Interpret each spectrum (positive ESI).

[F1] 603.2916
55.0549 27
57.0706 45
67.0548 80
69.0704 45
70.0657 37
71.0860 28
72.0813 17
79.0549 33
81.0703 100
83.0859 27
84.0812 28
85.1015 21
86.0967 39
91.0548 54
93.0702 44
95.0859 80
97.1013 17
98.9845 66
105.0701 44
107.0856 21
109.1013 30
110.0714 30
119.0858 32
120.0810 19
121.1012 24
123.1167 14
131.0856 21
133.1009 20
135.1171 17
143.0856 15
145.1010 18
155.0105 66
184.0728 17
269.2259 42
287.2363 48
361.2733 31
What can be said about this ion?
Small ions: 145.1010 C11H13+, 143.0856 C11H11+, 135.1171 C10H15+, 133.1009 C10H13+, 131.0856 C10H11+, 123.1167 C9H15+, 121.1012 C9H13+, 120.0810 C8H10N+, 119.0858 C9H11+, 110.0714 C5H8N3+, 109.1013 C8H13+, 107.0856 C8H11+, 105.0701 C8H9+, 97.1013 C7H13+, 95.0859 C7H11+, 93.0702 C7H9+, 91.0548 C7H7+, 86.0967 C5H12N+, 85.1015 C6H13+, 84.0812 C5H10N+, 83.0859 C6H11+, 81.0703 C6H9+, 79.0549 C6H7+, 72.0813 C4H10N+, 71.0860 C5H11+, 70.0657 C4H8N+, 69.0704 C5H9+, 67.0548 C5H7+, 57.0706 C4H9+, 55.0549 C4H7+. No formula scored well. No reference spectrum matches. Retention 345 s.

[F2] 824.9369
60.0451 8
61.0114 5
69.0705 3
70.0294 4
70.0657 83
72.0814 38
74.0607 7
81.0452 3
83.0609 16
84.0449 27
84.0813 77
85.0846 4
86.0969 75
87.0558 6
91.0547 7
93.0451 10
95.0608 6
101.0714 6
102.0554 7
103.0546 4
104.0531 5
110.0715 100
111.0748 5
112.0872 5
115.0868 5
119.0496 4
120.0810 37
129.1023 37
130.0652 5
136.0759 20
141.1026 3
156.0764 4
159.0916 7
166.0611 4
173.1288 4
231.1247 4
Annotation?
Small ions: 159.0916 C10H11N2+, 120.0810 C8H10N+, 115.0868 C5H11N2O+, 110.0715 C5H8N3+, 102.0554 C4H8NO2+, 101.0714 C4H9N2O+, 95.0608 C5H7N2+, 93.0451 C5H5N2+, 91.0547 C7H7+, 87.0558 C3H7N2O+, 86.0969 C5H12N+, 84.0813 C5H10N+, 84.0449 C4H6NO+, 83.0609 C4H7N2+, 74.0607 C3H8NO+, 72.0814 C4H10N+, 70.0657 C4H8N+, 60.0451 C2H6NO+. No formula scored well. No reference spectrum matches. Retention 356 s.

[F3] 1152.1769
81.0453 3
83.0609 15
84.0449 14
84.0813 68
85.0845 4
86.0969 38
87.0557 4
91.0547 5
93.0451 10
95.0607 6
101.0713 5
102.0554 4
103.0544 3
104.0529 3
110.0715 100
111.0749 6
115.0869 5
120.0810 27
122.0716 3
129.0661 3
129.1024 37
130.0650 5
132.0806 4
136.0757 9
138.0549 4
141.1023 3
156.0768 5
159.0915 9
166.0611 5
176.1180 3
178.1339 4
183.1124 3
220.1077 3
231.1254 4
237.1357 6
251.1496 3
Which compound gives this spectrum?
Small ions: 159.0915 C10H11N2+, 156.0768 C6H10N3O2+, 130.0650 C9H8N+, 120.0810 C8H10N+, 115.0869 C5H11N2O+, 110.0715 C5H8N3+, 95.0607 C5H7N2+, 93.0451 C5H5N2+, 86.0969 C5H12N+, 84.0813 C5H10N+, 84.0449 C4H6NO+, 83.0609 C4H7N2+. No formula scored well. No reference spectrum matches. Retention 355 s.

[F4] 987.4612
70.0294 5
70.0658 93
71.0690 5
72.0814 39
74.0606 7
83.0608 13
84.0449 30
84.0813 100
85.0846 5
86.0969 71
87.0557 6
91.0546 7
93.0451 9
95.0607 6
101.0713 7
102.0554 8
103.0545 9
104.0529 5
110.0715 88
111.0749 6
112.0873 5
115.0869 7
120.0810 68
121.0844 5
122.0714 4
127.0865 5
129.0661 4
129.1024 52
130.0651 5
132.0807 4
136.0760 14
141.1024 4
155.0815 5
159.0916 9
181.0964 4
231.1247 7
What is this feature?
Small ions: 159.0916 C10H11N2+, 130.0651 C9H8N+, 120.0810 C8H10N+, 115.0869 C5H11N2O+, 110.0715 C5H8N3+, 103.0545 C8H7+, 102.0554 C4H8NO2+, 101.0713 C4H9N2O+, 95.0607 C5H7N2+, 93.0451 C5H5N2+, 91.0546 C7H7+, 87.0557 C3H7N2O+, 86.0969 C5H12N+, 84.0813 C5H10N+, 84.0449 C4H6NO+, 83.0608 C4H7N2+, 74.0606 C3H8NO+, 72.0814 C4H10N+, 70.0658 C4H8N+. No formula scored well. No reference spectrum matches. Retention 356 s.

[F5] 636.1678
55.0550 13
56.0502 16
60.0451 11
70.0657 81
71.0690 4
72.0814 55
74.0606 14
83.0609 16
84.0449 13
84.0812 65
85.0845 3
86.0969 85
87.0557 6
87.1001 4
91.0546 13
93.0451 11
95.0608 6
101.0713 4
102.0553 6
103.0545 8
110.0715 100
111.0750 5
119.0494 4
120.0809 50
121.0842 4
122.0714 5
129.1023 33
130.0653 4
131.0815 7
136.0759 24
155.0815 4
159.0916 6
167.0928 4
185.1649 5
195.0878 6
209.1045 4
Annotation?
Small ions: 159.0916 C10H11N2+, 131.0815 C5H11N2O2+, 120.0809 C8H10N+, 110.0715 C5H8N3+, 103.0545 C8H7+, 102.0553 C4H8NO2+, 95.0608 C5H7N2+, 93.0451 C5H5N2+, 91.0546 C7H7+, 87.0557 C3H7N2O+, 86.0969 C5H12N+, 84.0812 C5H10N+, 84.0449 C4H6NO+, 83.0609 C4H7N2+, 74.0606 C3H8NO+, 72.0814 C4H10N+, 70.0657 C4H8N+, 60.0451 C2H6NO+, 56.0502 C3H6N+, 55.0550 C4H7+. No formula scored well. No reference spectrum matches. Retention 356 s.

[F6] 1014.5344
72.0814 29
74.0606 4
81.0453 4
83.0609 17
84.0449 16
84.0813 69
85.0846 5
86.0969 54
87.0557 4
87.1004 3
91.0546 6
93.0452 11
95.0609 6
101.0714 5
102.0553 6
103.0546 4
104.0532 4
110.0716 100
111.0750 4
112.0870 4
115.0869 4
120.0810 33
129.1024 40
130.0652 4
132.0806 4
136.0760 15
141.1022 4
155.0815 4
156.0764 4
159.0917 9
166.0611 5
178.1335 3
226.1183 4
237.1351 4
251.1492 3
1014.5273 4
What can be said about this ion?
Small ions: 159.0917 C10H11N2+, 120.0810 C8H10N+, 110.0716 C5H8N3+, 102.0553 C4H8NO2+, 95.0609 C5H7N2+, 93.0452 C5H5N2+, 91.0546 C7H7+, 86.0969 C5H12N+, 84.0813 C5H10N+, 84.0449 C4H6NO+, 83.0609 C4H7N2+, 72.0814 C4H10N+. No formula scored well. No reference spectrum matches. Retention 357 s.

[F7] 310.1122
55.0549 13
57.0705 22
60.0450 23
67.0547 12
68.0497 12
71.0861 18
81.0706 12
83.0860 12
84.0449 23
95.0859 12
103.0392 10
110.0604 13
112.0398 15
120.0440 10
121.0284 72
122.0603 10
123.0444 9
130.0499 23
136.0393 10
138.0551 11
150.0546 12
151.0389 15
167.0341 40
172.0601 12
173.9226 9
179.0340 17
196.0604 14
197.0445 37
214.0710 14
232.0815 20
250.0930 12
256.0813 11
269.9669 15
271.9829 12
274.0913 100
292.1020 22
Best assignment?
The ion is C11H20NO9+. (p = 1.00). Retention 338 s.
Peak assignments: 55.0549 C4H7+; 57.0705 C4H9+; 60.0450 C2H6NO+; 67.0547 C5H7+; 68.0497 C4H6N+; 71.0861 C5H11+; 81.0706 C6H9+; 83.0860 C6H11+; 84.0449 C4H6NO+; 95.0859 C7H11+; 103.0392 C4H7O3+; 110.0604 C6H8NO+; 112.0398 C5H6NO2+; 120.0440 C7H6NO+; 121.0284 C7H5O2+; 122.0603 C7H8NO+; 123.0444 C7H7O2+; 130.0499 C5H8NO3+; 136.0393 C7H6NO2+; 138.0551 C7H8NO2+; 150.0546 C8H8NO2+; 151.0389 C8H7O3+; 167.0341 C8H7O4+; 172.0601 C7H10NO4+; 179.0340 C9H7O4+; 196.0604 C9H10NO4+; 197.0445 C9H9O5+; 214.0710 C9H12NO5+ (C2H8O4 lost); 232.0815 C9H14NO6+ (C2H6O3 lost); 250.0930 C9H16NO7+ (C2H4O2 lost); 256.0813 C11H14NO6+ (3 H2O lost); 292.1020 C11H18NO8+ (H2O lost)

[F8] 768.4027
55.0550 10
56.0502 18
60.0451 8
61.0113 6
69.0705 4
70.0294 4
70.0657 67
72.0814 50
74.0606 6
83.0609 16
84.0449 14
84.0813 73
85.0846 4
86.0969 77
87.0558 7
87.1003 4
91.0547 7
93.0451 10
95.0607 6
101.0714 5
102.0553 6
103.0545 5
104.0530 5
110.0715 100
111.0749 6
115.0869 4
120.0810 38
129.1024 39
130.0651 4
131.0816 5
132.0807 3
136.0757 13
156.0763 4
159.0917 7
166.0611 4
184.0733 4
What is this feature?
Small ions: 159.0917 C10H11N2+, 120.0810 C8H10N+, 110.0715 C5H8N3+, 103.0545 C8H7+, 102.0553 C4H8NO2+, 101.0714 C4H9N2O+, 95.0607 C5H7N2+, 93.0451 C5H5N2+, 91.0547 C7H7+, 87.0558 C3H7N2O+, 86.0969 C5H12N+, 84.0813 C5H10N+, 84.0449 C4H6NO+, 83.0609 C4H7N2+, 74.0606 C3H8NO+, 72.0814 C4H10N+, 70.0657 C4H8N+, 60.0451 C2H6NO+, 56.0502 C3H6N+, 55.0550 C4H7+. No formula scored well. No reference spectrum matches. Retention 353 s.

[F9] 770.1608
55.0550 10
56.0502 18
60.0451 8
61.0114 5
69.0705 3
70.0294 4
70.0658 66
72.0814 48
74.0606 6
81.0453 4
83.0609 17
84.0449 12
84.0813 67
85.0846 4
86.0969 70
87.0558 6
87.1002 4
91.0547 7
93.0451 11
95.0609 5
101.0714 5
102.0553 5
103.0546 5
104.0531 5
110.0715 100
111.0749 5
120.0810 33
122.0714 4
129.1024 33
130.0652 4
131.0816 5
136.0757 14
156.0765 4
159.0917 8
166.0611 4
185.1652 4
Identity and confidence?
Small ions: 159.0917 C10H11N2+, 120.0810 C8H10N+, 110.0715 C5H8N3+, 101.0714 C4H9N2O+, 95.0609 C5H7N2+, 93.0451 C5H5N2+, 91.0547 C7H7+, 87.0558 C3H7N2O+, 86.0969 C5H12N+, 84.0813 C5H10N+, 84.0449 C4H6NO+, 83.0609 C4H7N2+, 74.0606 C3H8NO+, 72.0814 C4H10N+, 70.0658 C4H8N+, 60.0451 C2H6NO+, 56.0502 C3H6N+, 55.0550 C4H7+. No formula scored well. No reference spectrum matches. Retention 356 s.

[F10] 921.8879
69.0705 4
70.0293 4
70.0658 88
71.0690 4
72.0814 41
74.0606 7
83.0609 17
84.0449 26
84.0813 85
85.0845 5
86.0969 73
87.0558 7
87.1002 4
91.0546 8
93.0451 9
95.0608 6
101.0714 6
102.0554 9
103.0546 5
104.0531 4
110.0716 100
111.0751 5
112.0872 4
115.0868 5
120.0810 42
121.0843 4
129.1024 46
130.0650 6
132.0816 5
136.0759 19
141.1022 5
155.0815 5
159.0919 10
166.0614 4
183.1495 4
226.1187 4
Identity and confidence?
Small ions: 159.0919 C10H11N2+, 130.0650 C9H8N+, 120.0810 C8H10N+, 115.0868 C5H11N2O+, 110.0716 C5H8N3+, 103.0546 C8H7+, 102.0554 C4H8NO2+, 101.0714 C4H9N2O+, 95.0608 C5H7N2+, 93.0451 C5H5N2+, 91.0546 C7H7+, 87.0558 C3H7N2O+, 86.0969 C5H12N+, 84.0813 C5H10N+, 84.0449 C4H6NO+, 83.0609 C4H7N2+, 74.0606 C3H8NO+, 72.0814 C4H10N+, 70.0658 C4H8N+. No formula scored well. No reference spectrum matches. Retention 357 s.

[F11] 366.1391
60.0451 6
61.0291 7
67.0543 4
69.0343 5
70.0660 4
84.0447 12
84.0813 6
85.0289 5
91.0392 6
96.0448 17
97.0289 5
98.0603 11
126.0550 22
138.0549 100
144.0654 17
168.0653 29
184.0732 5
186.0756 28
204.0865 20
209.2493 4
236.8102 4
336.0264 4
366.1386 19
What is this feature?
Likely Gal.beta.1-4GlcNAc, CC(=O)NC1C(O)OC(CO)C(OC2OC(CO)C(O)C(O)C2O)C1O or a close isomer (C14H25NO11, [M+H-H2O]+). Likely class: Organooxygen compounds. (p = 0.84). Retention 349 s.
Peak assignments: 60.0451 C2H6NO+; 61.0291 C2H5O2+; 69.0343 C4H5O+; 84.0447 C4H6NO+; 84.0813 C5H10N+; 85.0289 C4H5O2+; 91.0392 C3H7O3+; 96.0448 C5H6NO+; 97.0289 C5H5O2+; 98.0603 C5H8NO+; 126.0550 C6H8NO2+; 138.0549 C7H8NO2+; 144.0654 C6H10NO3+; 168.0653 C8H10NO3+; 186.0756 C8H12NO4+; 204.0865 C8H14NO5+; 366.1386 precursor
Structure candidates, most likely first: Glycan Lacto-N-biose, CC(=O)NC1C(O)OC(CO)C(O)C1OC1OC(CO)C(O)C(O)C1O as [M+H-H2O]+, p=0.17; Gal.beta.1-4GlcNAc, CC(=O)NC1C(O)OC(CO)C(OC2OC(CO)C(O)C(O)C2O)C1O as [M+H-H2O]+, p=0.08; GlcNAcbeta1-3Galbeta, CC(=O)NC1C(OC2C(O)C(O)OC(CO)C2O)OC(CO)C(O)C1O as [M+H-H2O]+, p=0.04; CC(=O)NC1C2OCC(O2)C(OC2OC(CO)C(O)C(O)C2O)C1O as [M+H]+, p=0.04; none of these, p=0.67

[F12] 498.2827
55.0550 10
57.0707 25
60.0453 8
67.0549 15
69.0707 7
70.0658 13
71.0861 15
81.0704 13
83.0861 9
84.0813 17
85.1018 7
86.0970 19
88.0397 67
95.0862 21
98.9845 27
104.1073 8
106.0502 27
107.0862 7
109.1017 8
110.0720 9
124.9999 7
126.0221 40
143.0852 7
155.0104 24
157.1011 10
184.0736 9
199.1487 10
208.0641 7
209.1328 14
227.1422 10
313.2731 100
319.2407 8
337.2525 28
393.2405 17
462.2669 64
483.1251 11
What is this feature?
Likely the lipid LPS 16:0 (C22H44NO9P, [M+H]+). This scan alone may not settle the call. (p = 0.72). Retention 345 s.
Peak assignments: 55.0550 C4H7+; 57.0707 C4H9+; 60.0453 C2H6NO+; 67.0549 C5H7+; 69.0707 C5H9+; 70.0658 C4H8N+; 71.0861 C5H11+; 81.0704 C6H9+; 83.0861 C6H11+; 84.0813 C5H10N+; 85.1018 C6H13+; 86.0970 C5H12N+; 88.0397 C3H6NO2+; 95.0862 C7H11+; 98.9845 H4O4P+; 104.1073 C5H14NO+; 106.0502 C3H8NO3+; 107.0862 C8H11+; 109.1017 C8H13+; 124.9999 C2H6O4P+; 143.0852 C11H11+; 155.0104 C3H8O5P+; 157.1011 C12H13+; 184.0736 C5H15NO4P+; 199.1487 C15H19+; 209.1328 C16H17+; 227.1422 C9H24O4P+; 313.2731 C19H37O3+; 319.2407 C17H36O3P+; 337.2525 C17H38O4P+; 393.2405 C19H38O6P+

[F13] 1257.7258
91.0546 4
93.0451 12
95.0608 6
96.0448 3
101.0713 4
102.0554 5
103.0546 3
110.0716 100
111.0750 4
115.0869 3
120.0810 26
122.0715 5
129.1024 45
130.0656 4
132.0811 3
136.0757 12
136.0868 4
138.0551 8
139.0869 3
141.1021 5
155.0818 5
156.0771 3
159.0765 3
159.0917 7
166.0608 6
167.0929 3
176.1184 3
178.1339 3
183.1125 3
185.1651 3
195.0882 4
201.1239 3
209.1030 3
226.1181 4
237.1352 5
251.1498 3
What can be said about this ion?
Small ions: 159.0917 C10H11N2+, 122.0715 C6H8N3+, 120.0810 C8H10N+, 110.0716 C5H8N3+, 102.0554 C4H8NO2+, 95.0608 C5H7N2+, 93.0451 C5H5N2+. No formula scored well. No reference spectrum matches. Retention 357 s.

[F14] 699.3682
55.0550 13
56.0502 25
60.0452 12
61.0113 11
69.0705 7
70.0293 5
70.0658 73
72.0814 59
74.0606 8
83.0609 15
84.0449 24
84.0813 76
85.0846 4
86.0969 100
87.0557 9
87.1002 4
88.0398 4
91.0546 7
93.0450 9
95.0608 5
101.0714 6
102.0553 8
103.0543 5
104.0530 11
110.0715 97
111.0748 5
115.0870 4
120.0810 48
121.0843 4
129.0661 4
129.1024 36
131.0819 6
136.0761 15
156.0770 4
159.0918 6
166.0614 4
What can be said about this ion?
Small ions: 159.0918 C10H11N2+, 131.0819 C5H11N2O2+, 120.0810 C8H10N+, 110.0715 C5H8N3+, 102.0553 C4H8NO2+, 101.0714 C4H9N2O+, 95.0608 C5H7N2+, 93.0450 C5H5N2+, 91.0546 C7H7+, 87.0557 C3H7N2O+, 86.0969 C5H12N+, 84.0813 C5H10N+, 84.0449 C4H6NO+, 83.0609 C4H7N2+, 74.0606 C3H8NO+, 72.0814 C4H10N+, 70.0658 C4H8N+, 69.0705 C5H9+, 60.0452 C2H6NO+, 56.0502 C3H6N+, 55.0550 C4H7+. No formula scored well. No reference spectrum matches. Retention 352 s.

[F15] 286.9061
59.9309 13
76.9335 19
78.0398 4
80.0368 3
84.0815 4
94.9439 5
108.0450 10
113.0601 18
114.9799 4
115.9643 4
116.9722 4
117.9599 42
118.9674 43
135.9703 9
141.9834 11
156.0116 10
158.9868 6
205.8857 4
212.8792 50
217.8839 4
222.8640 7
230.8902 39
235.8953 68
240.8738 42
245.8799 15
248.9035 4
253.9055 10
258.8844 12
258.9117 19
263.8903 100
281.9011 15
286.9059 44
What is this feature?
Reads as inorganic or metal-containing ion. (p = 0.80). Retention 351 s.

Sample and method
Instrument: Q Exactive Plus
Preparation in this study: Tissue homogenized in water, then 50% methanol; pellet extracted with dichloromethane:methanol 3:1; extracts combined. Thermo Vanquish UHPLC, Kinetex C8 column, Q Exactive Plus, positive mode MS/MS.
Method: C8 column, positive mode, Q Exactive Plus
Run type: pooled QC
Dataset: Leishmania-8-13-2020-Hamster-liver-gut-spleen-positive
